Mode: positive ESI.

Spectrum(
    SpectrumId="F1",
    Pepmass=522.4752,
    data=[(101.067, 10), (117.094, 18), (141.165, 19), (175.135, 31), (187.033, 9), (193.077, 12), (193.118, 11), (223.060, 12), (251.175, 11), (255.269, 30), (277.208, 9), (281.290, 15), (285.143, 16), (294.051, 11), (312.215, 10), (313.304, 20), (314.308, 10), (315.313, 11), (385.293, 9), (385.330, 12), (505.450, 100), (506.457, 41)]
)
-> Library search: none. Candidate ion formulas, none certain: C33H61N3Na+ (score 0.66, explains 39%). Top candidate: [M+Na]+ of C33H61N3. If C33H61N3Na+: fragments: 505.450 C33H58N2Na+, 141.165 C10H21+. Observed at 516 s.

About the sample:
Species: Homo sapiens
Mass spectrometer: maXis
Study design: Saliva from children with severe dental caries and caries-free children was profiled by untargeted LC-MS/MS to check whether small-molecule profiles differ with oral health status. The results were compared with biosynthetic gene clusters predicted from oral metagenomes.
This injection: dentition stage: Mixed; extract: methanol-water (4:1); material: saliva; clinical group: healthy, caries free; method: C18 reverse phase, ESI positive, maXis
Dataset: Children Saliva
Keywords: Saliva Childhood Caries Health
